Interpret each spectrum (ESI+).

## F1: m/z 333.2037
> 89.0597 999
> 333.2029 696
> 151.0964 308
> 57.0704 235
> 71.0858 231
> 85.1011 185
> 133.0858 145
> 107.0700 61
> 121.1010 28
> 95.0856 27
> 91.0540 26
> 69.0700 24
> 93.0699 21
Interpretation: Best ion formula, uncertain: C18H30NaO4+. This spectrum alone may not be enough to confirm it. Retention time: 7.6 min.
Peak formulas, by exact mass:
- 333.2029: C18H30NaO4+ (precursor)
- 151.0964: C6H15O4+ (C12H15Na lost)
- 107.0700: C4H11O3+
- 85.1011: C6H13+
- 71.0858: C5H11+
- 57.0704: C4H9+

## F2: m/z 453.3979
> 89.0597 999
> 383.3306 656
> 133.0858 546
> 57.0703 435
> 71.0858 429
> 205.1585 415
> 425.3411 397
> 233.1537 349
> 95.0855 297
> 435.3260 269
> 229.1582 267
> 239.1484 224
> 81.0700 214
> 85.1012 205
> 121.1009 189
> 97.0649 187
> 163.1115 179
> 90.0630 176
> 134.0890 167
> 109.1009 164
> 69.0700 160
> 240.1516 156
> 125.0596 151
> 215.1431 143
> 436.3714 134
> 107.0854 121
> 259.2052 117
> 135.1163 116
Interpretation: [M+NH4]+ of C24H50O6; a weak lead is CCCCCCCCCCCCCCOCCOCCOCCOCCOCCO or something close to it. Class: Organooxygen compounds. What was isolated is the M+1 isotope of that ion. Retention time: 7.7 min.

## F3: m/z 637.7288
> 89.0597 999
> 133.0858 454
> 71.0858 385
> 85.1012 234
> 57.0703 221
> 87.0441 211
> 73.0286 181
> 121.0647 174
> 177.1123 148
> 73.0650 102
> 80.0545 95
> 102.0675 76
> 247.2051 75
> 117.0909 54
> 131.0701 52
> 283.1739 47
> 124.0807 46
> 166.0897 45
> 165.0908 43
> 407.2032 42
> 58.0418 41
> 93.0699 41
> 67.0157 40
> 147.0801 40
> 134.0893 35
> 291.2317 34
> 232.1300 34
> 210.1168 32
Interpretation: By mass alone: 133.0858 C6H13O3+, 131.0701 C6H11O3+, 121.0647 C8H9O+, 117.0909 C6H13O2+, 89.0597 C4H9O2+, 87.0441 C4H7O2+, 85.1012 C6H13+, 73.0650 C4H9O+, 73.0286 C3H5O2+, 71.0858 C5H11+, 57.0703 C4H9+. Often a marker: 133.0858 (polyethylene glycol unit), 89.0597 (polyethylene glycol unit); isomers are possible. Retention time: 6.5 min.

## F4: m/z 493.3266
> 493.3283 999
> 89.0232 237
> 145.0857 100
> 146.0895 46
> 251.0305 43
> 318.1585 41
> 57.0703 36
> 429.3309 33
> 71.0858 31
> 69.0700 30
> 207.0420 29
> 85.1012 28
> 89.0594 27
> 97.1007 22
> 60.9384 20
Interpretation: By mass alone: 145.0857 C7H13O3+, 97.1007 C7H13+, 89.0594 C4H9O2+, 89.0232 C3H5O3+, 85.1012 C6H13+, 71.0858 C5H11+, 69.0700 C5H9+, 57.0703 C4H9+. Retention time: 7.9 min.

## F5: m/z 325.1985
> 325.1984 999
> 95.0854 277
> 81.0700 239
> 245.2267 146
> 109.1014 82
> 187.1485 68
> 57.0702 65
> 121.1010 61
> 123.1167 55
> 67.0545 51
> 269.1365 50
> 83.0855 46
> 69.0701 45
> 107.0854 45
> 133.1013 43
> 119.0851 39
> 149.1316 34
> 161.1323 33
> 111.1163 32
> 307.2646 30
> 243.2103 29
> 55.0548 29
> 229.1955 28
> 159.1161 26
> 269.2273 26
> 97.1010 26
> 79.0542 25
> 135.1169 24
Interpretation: Precursor loses C4H8 to 269.1365. By mass alone: 161.1323 C12H17+, 135.1169 C10H15+, 133.1013 C10H13+, 123.1167 C9H15+, 121.1010 C9H13+, 119.0851 C9H11+, 111.1163 C8H15+, 109.1014 C8H13+, 107.0854 C8H11+, 97.1010 C7H13+, 95.0854 C7H11+, 83.0855 C6H11+, 81.0700 C6H9+, 79.0542 C6H7+, 69.0701 C5H9+, 67.0545 C5H7+, 57.0702 C4H9+. Ranked ion formulas (unconfirmed): C22H29S+ 0.31. Retention time: 7.6 min.

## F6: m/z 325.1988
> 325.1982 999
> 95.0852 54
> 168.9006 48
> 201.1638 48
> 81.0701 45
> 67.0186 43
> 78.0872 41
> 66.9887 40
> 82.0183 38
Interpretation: Best ion formula, uncertain: C16H30NaO5+. May be an in-source fragment. Retention time: 8.6 min.
Peak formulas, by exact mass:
- 325.1982: C16H30NaO5+ (precursor)
- 201.1638: C15H21+ (CH9NaO5 lost)
- 95.0852: C7H11+
- 81.0701: C6H9+
- 67.0186: C4H3O+

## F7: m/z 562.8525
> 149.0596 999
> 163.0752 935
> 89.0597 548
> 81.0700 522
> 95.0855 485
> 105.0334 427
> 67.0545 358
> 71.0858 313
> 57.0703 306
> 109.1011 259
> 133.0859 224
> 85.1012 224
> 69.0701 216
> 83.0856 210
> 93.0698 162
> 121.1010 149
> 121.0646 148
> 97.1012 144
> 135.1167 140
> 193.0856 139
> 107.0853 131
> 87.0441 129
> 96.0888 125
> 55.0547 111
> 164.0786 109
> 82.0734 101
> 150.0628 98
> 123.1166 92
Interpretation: By mass alone: 135.1167 C10H15+, 133.0859 C6H13O3+, 123.1166 C9H15+, 121.1010 C9H13+, 121.0646 C8H9O+, 109.1011 C8H13+, 107.0853 C8H11+, 97.1012 C7H13+, 95.0855 C7H11+, 93.0698 C7H9+, 89.0597 C4H9O2+, 87.0441 C4H7O2+, 85.1012 C6H13+, 83.0856 C6H11+, 81.0700 C6H9+, 71.0858 C5H11+, 69.0701 C5H9+, 67.0545 C5H7+, 57.0703 C4H9+, 55.0547 C4H7+. Often a marker: 133.0859 (polyethylene glycol unit), 89.0597 (polyethylene glycol unit); isomers are possible. Retention time: 6.7 min.

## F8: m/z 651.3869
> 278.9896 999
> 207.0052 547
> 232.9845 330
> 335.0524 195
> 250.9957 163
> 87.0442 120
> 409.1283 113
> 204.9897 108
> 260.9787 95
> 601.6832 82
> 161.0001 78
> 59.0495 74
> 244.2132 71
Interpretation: By mass alone: 87.0442 C4H7O2+, 59.0495 C3H7O+. Ranked ion formulas (unconfirmed): C37H56NaO8+ 0.41. Retention time: 8.7 min.

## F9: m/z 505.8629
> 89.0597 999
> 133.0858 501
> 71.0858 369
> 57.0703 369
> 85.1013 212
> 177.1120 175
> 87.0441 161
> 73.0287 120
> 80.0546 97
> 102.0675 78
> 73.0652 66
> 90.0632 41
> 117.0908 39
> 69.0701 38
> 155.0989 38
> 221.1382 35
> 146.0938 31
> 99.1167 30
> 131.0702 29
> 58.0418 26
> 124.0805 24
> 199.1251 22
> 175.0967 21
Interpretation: By mass alone: 133.0858 C6H13O3+, 89.0597 C4H9O2+, 87.0441 C4H7O2+, 85.1013 C6H13+, 73.0652 C4H9O+, 73.0287 C3H5O2+, 71.0858 C5H11+, 57.0703 C4H9+. Often a marker: 133.0858 (polyethylene glycol unit), 89.0597 (polyethylene glycol unit); isomers are possible. Retention time: 6.9 min.

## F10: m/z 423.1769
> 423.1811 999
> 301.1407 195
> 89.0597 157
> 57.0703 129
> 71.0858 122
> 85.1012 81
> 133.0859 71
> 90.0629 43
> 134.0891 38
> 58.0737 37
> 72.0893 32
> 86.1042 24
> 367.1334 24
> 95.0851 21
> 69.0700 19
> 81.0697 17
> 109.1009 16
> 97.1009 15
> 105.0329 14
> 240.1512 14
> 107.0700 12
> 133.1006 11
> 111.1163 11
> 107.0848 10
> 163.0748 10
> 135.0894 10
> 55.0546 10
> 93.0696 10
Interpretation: By mass alone: 133.1006 C10H13+, 133.0859 C6H13O3+, 111.1163 C8H15+, 109.1009 C8H13+, 107.0700 C4H11O3+, 97.1009 C7H13+, 95.0851 C7H11+, 93.0696 C7H9+, 89.0597 C4H9O2+, 85.1012 C6H13+, 81.0697 C6H9+, 71.0858 C5H11+, 69.0700 C5H9+, 57.0703 C4H9+, 55.0546 C4H7+. Often a marker: 133.0859 (polyethylene glycol unit), 89.0597 (polyethylene glycol unit); isomers are possible. Ranked ion formulas (unconfirmed): C18H32O9P+ 0.36. Retention time: 7.0 min.

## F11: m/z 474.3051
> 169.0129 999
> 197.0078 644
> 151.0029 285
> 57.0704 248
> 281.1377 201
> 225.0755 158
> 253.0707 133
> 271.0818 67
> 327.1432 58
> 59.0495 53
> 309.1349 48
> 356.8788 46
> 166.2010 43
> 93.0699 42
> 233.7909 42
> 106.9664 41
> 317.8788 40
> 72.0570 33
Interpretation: Likely formula C24H40O8 ([M+NH4]+, ion C24H44NO8+). Retention time: 8.1 min.
Peak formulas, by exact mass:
- 253.0707: C12H13O6+
- 225.0755: C11H13O5+
- 197.0078: C8H5O6+
- 169.0129: C7H5O5+
- 93.0699: C7H9+
- 59.0495: C3H7O+
- 57.0704: C4H9+
Ranked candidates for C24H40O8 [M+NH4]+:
- CC(C)COC(=O)C1C(C(=O)OCC(C)C)C(C(=O)OCC(C)C)C1C(=O)OCC(C)C: 0.17
- CCCCOC(=O)C1C(C(=O)OCCCC)C(C(=O)OCCCC)C1C(=O)OCCCC (in silico): 0.06
- not listed: 0.77

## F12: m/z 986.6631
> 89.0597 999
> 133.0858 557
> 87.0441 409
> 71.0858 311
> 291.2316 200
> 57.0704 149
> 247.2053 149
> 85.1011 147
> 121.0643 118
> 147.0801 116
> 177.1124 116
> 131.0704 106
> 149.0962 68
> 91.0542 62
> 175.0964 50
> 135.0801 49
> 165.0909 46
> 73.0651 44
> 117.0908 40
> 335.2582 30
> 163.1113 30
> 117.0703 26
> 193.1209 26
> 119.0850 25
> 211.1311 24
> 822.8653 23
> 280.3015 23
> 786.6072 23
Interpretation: [M+NH4]+ of C49H92O18; a weak lead is CCCCCCCCCc1ccc(OCCOCCOCCOCCOCCOCCOCCOCCOCCOCCOCCOCCOCCOCCOCCOCCOCCO)cc1 or something close to it. Retention time: 6.8 min.
Peak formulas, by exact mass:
- 291.2316: C19H31O2+
- 247.2053: C17H27O+
- 177.1124: C8H17O4+
- 175.0964: C8H15O4+
- 165.0909: C10H13O2+
- 149.0962: C10H13O+
- 147.0801: C10H11O+
- 135.0801: C9H11O+
- 133.0858: C6H13O3+
- 131.0704: C6H11O3+
- 121.0643: C8H9O+
- 91.0542: C7H7+
- 89.0597: C4H9O2+
- 87.0441: C4H7O2+
- 85.1011: C6H13+
- 73.0651: C4H9O+
- 71.0858: C5H11+
- 57.0704: C4H9+
Ranked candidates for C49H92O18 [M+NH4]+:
- CCCCCCCCCc1ccc(OCCOCCOCCOCCOCCOCCOCCOCCOCCOCCOCCOCCOCCOCCOCCOCCOCCO)cc1: 0.37
- CCCCCCC(C)(C)c1ccc(OCCOCCOCCOCCOCCOCCOCCOCCOCCOCCOCCOCCOCCOCCOCCOCCOCCO)cc1: 0.08
- CCCCCC(C)(CC)c1ccc(OCCOCCOCCOCCOCCOCCOCCOCCOCCOCCOCCOCCOCCOCCOCCOCCOCCO)cc1: 0.07
- not listed: 0.48

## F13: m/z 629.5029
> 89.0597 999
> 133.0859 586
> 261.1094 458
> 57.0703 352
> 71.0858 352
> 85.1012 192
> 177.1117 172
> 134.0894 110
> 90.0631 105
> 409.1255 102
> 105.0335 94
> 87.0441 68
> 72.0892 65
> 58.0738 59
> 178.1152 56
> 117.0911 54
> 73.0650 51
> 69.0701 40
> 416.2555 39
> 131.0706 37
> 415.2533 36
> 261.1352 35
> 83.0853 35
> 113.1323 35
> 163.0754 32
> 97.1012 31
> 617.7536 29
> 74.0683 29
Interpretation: By mass alone: 133.0859 C6H13O3+, 117.0911 C6H13O2+, 89.0597 C4H9O2+, 87.0441 C4H7O2+, 85.1012 C6H13+, 73.0650 C4H9O+, 71.0858 C5H11+, 57.0703 C4H9+. Often a marker: 133.0859 (polyethylene glycol unit), 89.0597 (polyethylene glycol unit); isomers are possible. Retention time: 7.5 min.

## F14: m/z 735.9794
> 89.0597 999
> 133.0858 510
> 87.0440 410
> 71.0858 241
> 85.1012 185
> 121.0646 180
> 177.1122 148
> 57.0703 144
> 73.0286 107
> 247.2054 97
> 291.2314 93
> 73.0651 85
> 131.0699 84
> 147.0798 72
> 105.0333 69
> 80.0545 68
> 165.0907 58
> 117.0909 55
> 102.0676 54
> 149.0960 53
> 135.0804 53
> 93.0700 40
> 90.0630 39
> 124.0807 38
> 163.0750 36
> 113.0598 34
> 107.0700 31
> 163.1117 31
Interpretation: By mass alone: 149.0960 C10H13O+, 135.0804 C9H11O+, 133.0858 C6H13O3+, 131.0699 C6H11O3+, 121.0646 C8H9O+, 117.0909 C6H13O2+, 89.0597 C4H9O2+, 87.0440 C4H7O2+, 85.1012 C6H13+, 73.0651 C4H9O+, 73.0286 C3H5O2+, 71.0858 C5H11+, 57.0703 C4H9+. Often a marker: 133.0858 (polyethylene glycol unit), 89.0597 (polyethylene glycol unit); isomers are possible. Retention time: 6.6 min.

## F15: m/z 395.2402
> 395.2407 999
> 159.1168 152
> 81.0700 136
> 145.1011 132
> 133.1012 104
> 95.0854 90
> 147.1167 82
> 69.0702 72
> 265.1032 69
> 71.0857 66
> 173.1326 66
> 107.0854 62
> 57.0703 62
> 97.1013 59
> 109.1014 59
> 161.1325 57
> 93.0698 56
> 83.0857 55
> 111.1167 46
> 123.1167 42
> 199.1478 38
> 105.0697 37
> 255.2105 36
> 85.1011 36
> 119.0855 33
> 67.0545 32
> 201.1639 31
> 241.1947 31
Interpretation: By mass alone: 173.1326 C13H17+, 161.1325 C12H17+, 159.1168 C12H15+, 147.1167 C11H15+, 145.1011 C11H13+, 133.1012 C10H13+, 123.1167 C9H15+, 119.0855 C9H11+, 111.1167 C8H15+, 109.1014 C8H13+, 107.0854 C8H11+, 105.0697 C8H9+, 97.1013 C7H13+, 95.0854 C7H11+, 93.0698 C7H9+, 85.1011 C6H13+, 83.0857 C6H11+, 81.0700 C6H9+, 71.0857 C5H11+, 69.0702 C5H9+, 67.0545 C5H7+, 57.0703 C4H9+. Ranked ion formulas (unconfirmed): C20H36NaO6+ 0.14; C26H35OS+ 0.14. Retention time: 8.1 min.

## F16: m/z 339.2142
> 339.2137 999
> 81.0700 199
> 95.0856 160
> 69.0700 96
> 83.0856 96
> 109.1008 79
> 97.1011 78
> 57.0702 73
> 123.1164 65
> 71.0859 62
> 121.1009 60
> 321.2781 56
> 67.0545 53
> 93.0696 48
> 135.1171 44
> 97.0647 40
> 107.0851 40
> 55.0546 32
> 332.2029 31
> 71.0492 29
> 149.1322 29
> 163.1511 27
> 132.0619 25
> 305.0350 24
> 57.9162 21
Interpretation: Best ion formula, uncertain: C17H32NaO5+. This ion alone may not settle the call. Retention time: 7.6 min.
Peak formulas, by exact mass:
- 339.2137: C17H32NaO5+ (precursor)
- 149.1322: C11H17+ (C6H15NaO5 lost)
- 135.1171: C10H15+
- 123.1164: C9H15+
- 121.1009: C9H13+
- 109.1008: C8H13+
- 107.0851: C8H11+
- 97.1011: C7H13+
- 97.0647: C6H9O+
- 95.0856: C7H11+
- 93.0696: C7H9+
- 83.0856: C6H11+
- 81.0700: C6H9+
- 71.0859: C5H11+
- 71.0492: C4H7O+
- 69.0700: C5H9+
- 67.0545: C5H7+
- 57.0702: C4H9+
- 55.0546: C4H7+

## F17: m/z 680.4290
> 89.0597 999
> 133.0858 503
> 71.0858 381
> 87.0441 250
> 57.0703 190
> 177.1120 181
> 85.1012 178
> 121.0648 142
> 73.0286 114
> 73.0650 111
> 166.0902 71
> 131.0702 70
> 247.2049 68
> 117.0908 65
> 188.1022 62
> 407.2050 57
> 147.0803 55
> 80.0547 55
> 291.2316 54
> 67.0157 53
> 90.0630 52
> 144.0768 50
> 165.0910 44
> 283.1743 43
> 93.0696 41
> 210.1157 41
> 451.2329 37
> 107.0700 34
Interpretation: Ranked ion formulas (unconfirmed): C37H63NO8P+ 0.60. If right, neutral C37H62NO8P, [M+H]+. Assuming C37H63NO8P+: assigned ions: 291.2316 C19H31O2+, 247.2049 C17H27O+, 165.0910 C10H13O2+, 147.0803 C10H11O+, 131.0702 C6H11O3+, 121.0648 C8H9O+, 117.0908 C6H13O2+, 93.0696 C7H9+, 87.0441 C4H7O2+, 85.1012 C6H13+, 73.0650 C4H9O+, 73.0286 C3H5O2+, 71.0858 C5H11+, 57.0703 C4H9+. Retention time: 6.5 min.

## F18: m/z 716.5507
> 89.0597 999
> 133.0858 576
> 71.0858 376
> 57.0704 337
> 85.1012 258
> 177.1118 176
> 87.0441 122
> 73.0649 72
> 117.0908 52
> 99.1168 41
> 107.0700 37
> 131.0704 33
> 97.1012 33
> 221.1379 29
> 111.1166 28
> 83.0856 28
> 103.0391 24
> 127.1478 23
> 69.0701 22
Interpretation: [M+NH4]+ of C36H74O12; a weak lead is CCCCCCCCCCCCCCOCCOCCOCCOCCOCCOCCOCCOCCOCCOCCOCCO or something close to it. Retention time: 7.4 min.
Peak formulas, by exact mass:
- 177.1118: C8H17O4+
- 133.0858: C6H13O3+
- 117.0908: C6H13O2+
- 99.1168: C7H15+
- 89.0597: C4H9O2+
- 87.0441: C4H7O2+
- 85.1012: C6H13+
- 73.0649: C4H9O+
- 71.0858: C5H11+
- 57.0704: C4H9+
Ranked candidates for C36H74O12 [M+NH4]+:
- CCCCCCCCCCCCCCOCCOCCOCCOCCOCCOCCOCCOCCOCCOCCOCCO: 0.56
- not listed: 0.44

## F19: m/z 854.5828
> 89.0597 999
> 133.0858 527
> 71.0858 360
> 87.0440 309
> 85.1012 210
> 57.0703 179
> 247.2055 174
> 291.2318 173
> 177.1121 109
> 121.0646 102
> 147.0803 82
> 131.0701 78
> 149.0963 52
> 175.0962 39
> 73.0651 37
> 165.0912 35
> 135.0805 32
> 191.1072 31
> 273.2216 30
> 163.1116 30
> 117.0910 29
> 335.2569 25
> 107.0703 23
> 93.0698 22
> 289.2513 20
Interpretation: [M+NH4]+ of C43H80O15; a weak lead is CCCCCCCCCc1ccc(OCCOCCOCCOCCOCCOCCOCCOCCOCCOCCOCCOCCOCCOCCO)cc1 or something close to it. Retention time: 6.7 min.
Peak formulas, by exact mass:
- 291.2318: C19H31O2+
- 247.2055: C17H27O+
- 177.1121: C8H17O4+
- 149.0963: C10H13O+
- 147.0803: C10H11O+
- 133.0858: C6H13O3+
- 131.0701: C6H11O3+
- 121.0646: C8H9O+
- 89.0597: C4H9O2+
- 87.0440: C4H7O2+
- 85.1012: C6H13+
- 71.0858: C5H11+
- 57.0703: C4H9+
Ranked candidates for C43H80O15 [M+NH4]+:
- CCCCCCCCCc1ccc(OCCOCCOCCOCCOCCOCCOCCOCCOCCOCCOCCOCCOCCOCCO)cc1: 0.33
- CCC(C)CCC(CC)c1ccc(OCCOCCOCCOCCOCCOCCOCCOCCOCCOCCOCCOCCOCCOCCO)cc1: 0.06
- CCCCCCC(C)(C)c1ccc(OCCOCCOCCOCCOCCOCCOCCOCCOCCOCCOCCOCCOCCOCCO)cc1: 0.04
- not listed: 0.57

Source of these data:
Instrument: Q Exactive
Run type: blank
Method: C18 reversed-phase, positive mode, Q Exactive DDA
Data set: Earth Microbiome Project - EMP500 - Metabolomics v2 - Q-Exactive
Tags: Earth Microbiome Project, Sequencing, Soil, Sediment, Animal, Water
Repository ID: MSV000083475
